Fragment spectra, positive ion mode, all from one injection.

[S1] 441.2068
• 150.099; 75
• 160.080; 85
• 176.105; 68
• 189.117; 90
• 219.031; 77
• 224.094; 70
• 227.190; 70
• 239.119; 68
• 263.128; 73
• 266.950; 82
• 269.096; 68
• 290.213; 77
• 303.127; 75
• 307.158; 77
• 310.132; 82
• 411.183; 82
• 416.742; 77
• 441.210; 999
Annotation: Composition C20H34NaO9+; not identified further. Another ion of the same compound would help confirm this. Retention time: 246 s.

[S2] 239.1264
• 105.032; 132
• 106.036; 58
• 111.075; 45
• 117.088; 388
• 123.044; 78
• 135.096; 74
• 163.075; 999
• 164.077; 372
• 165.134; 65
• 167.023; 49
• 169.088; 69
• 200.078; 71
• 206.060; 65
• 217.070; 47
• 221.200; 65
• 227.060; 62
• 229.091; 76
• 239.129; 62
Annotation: Ion C13H19O4+, likely [M+H]+ of C13H18O4; structure open. A better scan would help confirm this. Retention time: 246 s.
Fragment ions: m/z 105.032 C7H5O+; m/z 123.044 C7H7O2+; m/z 163.075 C10H11O2+; m/z 239.129 precursor
Chance of each structure for C13H18O4 [M+H]+: 0.30 1-(2-hydroxypropoxy)propan-2-yl benzoate, CC(O)COCC(C)OC(=O)c1ccccc1; 0.10 1-(1-hydroxypropan-2-yloxy)propan-2-yl benzoate, CC(CO)OCC(C)OC(=O)c1ccccc1; 0.60 not listed

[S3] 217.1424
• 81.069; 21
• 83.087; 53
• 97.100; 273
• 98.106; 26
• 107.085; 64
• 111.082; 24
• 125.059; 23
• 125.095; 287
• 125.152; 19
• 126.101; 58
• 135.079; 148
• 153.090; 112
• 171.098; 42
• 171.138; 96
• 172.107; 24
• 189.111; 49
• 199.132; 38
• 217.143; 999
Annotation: [M+H]+ of C11H20O4; best candidate, uncertain: azelaic acid monoethyl ester, CCOC(=O)CCCCCCCC(=O)O. Retention time: 257 s.
Fragment ions: m/z 81.069 C6H9+; m/z 83.087 C6H11+; m/z 97.100 C7H13+; m/z 107.085 C8H11+; m/z 111.082 C7H11O+; m/z 125.095 C8H13O+; m/z 135.079 C9H11O+; m/z 153.090 C9H13O2+; m/z 171.138 C10H19O2+; m/z 189.111 C9H17O4+; m/z 199.132 C11H19O3+; m/z 217.143 precursor
Chance of each structure for C11H20O4 [M+H]+: 0.53 azelaic acid monoethyl ester, CCOC(=O)CCCCCCCC(=O)O; 0.03 Undecanedioic acid, O=C(O)CCCCCCCCCC(=O)O; 0.44 not listed

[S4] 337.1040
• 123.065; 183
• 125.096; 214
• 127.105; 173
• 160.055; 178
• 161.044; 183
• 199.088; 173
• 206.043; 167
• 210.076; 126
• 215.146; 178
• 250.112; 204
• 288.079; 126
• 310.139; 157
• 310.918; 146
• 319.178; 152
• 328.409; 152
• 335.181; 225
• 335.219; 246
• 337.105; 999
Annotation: Best ion formula, uncertain: C18H18NaO5+. Another ion of the same compound would help confirm this. Retention time: 252 s.

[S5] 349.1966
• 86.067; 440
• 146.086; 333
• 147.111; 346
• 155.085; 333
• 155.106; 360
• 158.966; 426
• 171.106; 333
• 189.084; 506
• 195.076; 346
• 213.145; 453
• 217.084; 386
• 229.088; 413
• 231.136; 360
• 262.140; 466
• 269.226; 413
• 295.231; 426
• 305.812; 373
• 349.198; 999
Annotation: Best ion formula, uncertain: C20H29O5+. A better scan would help confirm this. Much of the strong signal is not assigned to this ion. Retention time: 250 s.

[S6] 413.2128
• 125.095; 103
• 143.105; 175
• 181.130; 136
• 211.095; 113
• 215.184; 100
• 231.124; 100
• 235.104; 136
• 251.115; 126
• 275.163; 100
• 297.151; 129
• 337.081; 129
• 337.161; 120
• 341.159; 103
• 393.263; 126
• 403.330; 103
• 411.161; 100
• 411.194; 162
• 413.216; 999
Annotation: Composition C19H34NaO8+; not identified further. Another ion of the same compound would help confirm this. Retention time: 235 s.

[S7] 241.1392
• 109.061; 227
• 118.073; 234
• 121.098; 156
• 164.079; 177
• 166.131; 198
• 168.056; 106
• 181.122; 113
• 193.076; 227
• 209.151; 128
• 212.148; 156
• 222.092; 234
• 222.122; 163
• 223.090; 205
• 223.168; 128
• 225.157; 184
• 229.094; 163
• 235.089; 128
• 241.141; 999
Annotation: Composition C11H22NaO4+; not identified further. Another ion of the same compound would help confirm this. Retention time: 254 s.

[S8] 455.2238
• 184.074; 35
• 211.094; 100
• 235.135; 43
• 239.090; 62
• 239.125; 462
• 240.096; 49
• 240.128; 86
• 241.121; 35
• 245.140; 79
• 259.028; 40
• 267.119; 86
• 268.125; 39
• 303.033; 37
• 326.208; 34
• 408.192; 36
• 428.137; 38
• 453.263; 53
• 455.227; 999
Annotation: Best ion formula, uncertain: C21H36NaO9+. Retention time: 256 s.
Fragment ions: m/z 235.135 C14H19O3+; m/z 239.125 C11H20NaO4+; m/z 245.140 C12H21O5+; m/z 267.119 C12H20NaO5+; m/z 455.227 precursor

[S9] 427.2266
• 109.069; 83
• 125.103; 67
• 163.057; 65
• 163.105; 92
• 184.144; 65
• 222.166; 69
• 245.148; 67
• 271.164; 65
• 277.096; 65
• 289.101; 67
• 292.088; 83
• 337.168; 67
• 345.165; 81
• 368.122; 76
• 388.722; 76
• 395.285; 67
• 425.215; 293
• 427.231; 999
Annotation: Best ion formula, uncertain: C21H34F2NaO5+. Another ion of the same compound would help confirm this. Retention time: 252 s.

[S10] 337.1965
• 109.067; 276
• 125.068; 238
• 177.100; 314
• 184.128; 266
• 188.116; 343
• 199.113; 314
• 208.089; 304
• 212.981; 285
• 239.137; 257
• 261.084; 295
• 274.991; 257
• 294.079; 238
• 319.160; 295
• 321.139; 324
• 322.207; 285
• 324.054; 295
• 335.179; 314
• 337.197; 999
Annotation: Best ion formula, uncertain: C15H25N6O3+. A better scan would help confirm this. Retention time: 242 s.

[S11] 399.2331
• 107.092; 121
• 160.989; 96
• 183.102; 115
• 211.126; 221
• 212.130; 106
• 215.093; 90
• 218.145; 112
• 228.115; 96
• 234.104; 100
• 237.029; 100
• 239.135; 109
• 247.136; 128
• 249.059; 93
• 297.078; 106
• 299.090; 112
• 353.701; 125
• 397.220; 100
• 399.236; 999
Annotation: Best ion formula, uncertain: C19H36NaO7+. Another ion of the same compound would help confirm this. Much of the strong signal is not assigned to this ion. Retention time: 237 s.

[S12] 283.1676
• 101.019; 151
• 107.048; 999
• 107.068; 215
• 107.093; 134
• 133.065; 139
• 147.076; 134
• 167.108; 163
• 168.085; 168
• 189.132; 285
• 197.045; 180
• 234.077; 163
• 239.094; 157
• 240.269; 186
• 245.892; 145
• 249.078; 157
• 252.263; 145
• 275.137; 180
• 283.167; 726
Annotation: Composition C19H23O2+; not identified further. A better scan would help confirm this. Much of the strong signal is not assigned to this ion. Retention time: 262 s.

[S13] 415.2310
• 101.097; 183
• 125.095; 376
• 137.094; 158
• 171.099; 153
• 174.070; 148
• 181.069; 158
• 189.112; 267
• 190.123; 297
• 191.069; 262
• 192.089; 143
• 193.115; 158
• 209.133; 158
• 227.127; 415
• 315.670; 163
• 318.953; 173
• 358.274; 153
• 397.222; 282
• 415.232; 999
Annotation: Composition C21H35O8+; not identified further. A better scan would help confirm this. Retention time: 258 s.

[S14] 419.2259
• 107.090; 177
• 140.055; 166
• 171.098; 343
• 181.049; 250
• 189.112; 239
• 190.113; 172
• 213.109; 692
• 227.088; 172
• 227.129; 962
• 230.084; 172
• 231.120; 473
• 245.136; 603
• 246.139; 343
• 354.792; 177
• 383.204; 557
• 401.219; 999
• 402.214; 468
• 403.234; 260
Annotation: Best ion formula, uncertain: C20H35O9+. A better scan would help confirm this. Retention time: 246 s.

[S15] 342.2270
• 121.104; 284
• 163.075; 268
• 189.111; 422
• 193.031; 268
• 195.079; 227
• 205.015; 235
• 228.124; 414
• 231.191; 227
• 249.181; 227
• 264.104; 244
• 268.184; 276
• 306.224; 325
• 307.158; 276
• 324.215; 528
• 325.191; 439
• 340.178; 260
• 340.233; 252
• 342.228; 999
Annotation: Best ion formula, uncertain: C18H32NO5+. Much of the strong signal is not assigned to this ion. Retention time: 267 s.

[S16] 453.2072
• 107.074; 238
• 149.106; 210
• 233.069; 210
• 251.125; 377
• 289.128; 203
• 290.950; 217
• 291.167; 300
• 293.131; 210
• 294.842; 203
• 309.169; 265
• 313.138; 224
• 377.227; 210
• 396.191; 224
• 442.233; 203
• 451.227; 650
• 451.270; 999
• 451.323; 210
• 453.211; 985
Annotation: Best ion formula, uncertain: C21H34NaO9+. Another ion of the same compound would help confirm this. Retention time: 248 s.

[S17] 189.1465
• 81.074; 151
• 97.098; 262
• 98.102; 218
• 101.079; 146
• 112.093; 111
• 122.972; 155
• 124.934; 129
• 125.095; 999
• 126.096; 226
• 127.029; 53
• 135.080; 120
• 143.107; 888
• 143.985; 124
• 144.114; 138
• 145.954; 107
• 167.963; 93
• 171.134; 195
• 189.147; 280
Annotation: Ion C10H21O3+, likely [M+H]+ of C10H20O3; structure open. Likely class: Fatty Acyls. A better scan would help confirm this. Retention time: 238 s.
Fragment ions: m/z 125.095 C8H13O+; m/z 143.107 C8H15O2+; m/z 189.147 precursor
Chance of each structure for C10H20O3 [M+H]+: 0.40 ethyl 8-hydroxyoctanoate, CCOC(=O)CCCCCCCO; 0.03 r-ethyl-3-hydroxyoctanoate, CCCCCC(O)CC(=O)OCC; 0.57 not listed

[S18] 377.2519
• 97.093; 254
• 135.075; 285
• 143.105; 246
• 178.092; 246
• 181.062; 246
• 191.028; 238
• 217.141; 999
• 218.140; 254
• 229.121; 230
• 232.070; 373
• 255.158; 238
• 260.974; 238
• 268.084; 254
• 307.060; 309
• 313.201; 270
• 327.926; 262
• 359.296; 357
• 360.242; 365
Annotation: Composition C19H37O7+; not identified further. A better scan would help confirm this. Much of the strong signal is not assigned to this ion. Retention time: 238 s.

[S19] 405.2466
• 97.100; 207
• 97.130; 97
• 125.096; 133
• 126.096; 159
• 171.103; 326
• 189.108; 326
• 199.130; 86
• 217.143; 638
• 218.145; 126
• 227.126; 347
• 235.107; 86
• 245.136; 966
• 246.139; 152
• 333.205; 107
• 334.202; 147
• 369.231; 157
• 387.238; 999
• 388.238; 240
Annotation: Best ion formula, uncertain: C20H37O8+. Retention time: 249 s.
Fragment ions: m/z 97.100 C7H13+; m/z 125.096 C8H13O+; m/z 171.103 C9H15O3+; m/z 217.143 C11H21O4+; m/z 227.126 C12H19O4+; m/z 245.136 C12H21O5+; m/z 333.205 C20H29O4+; m/z 369.231 C20H33O6+; m/z 387.238 C20H35O7+

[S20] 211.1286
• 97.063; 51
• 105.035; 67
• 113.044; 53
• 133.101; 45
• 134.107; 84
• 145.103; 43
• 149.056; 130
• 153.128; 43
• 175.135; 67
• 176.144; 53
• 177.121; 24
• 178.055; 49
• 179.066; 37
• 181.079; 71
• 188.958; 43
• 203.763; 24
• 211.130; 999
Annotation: Best ion formula, uncertain: C10H20NaO3+. Another ion of the same compound would help confirm this. Retention time: 239 s.

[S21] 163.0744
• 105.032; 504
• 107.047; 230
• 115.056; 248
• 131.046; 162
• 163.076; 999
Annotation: Best ion formula, uncertain: C10H11O2+. Retention time: 242 s.

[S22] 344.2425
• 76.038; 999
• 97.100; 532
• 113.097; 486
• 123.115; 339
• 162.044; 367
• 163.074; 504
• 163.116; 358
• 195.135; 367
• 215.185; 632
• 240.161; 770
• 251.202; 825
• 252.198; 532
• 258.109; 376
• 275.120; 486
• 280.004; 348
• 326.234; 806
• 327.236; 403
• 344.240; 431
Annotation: Best ion formula, uncertain: C18H34NO5+. Much of the strong signal is not assigned to this ion. Retention time: 246 s.

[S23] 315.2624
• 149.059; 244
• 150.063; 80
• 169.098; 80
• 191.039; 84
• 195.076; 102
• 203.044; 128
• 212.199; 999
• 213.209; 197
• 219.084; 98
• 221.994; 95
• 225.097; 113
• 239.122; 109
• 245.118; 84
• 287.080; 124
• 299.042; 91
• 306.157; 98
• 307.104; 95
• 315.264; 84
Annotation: Composition C17H35N2O3+; not identified further. A better scan would help confirm this. Retention time: 242 s.
Fragment ions: m/z 149.059 C9H9O2+; m/z 169.098 C8H13N2O2+; m/z 212.199 C13H26NO+; m/z 315.264 precursor
Chance of each structure for C17H34N2O3 [M+H]+: 0.43 2-[3-(decanoylamino)propyl-dimethylazaniumyl]acetate, CCCCCCCCCC(=O)NCCC[N+](C)(C)CC(=O)[O-]; 0.57 not listed

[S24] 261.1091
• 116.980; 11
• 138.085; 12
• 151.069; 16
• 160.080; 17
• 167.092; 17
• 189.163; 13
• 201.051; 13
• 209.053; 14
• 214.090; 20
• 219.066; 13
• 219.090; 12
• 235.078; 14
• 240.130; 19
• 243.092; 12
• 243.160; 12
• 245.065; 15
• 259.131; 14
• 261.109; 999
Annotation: Best ion formula, uncertain: C13H18NaO4+. Another ion of the same compound would help confirm this. Retention time: 243 s.

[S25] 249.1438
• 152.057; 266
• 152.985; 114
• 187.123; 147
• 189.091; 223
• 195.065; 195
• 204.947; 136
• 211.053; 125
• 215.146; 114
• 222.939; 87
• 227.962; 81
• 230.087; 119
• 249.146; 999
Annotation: Composition C13H22NaO3+; not identified further. Another ion of the same compound would help confirm this. Much of the strong signal is not assigned to this ion. Retention time: 266 s.

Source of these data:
Organism: Homo sapiens
Acquired on: maXis
Clinical group: healthy
Method: reverse phase C18, positive ESI, Maxis Impact II
Material: skin swab, chest
Time: Week 5
Dataset: Lululemon clothes study
Keywords: clothes, beauty
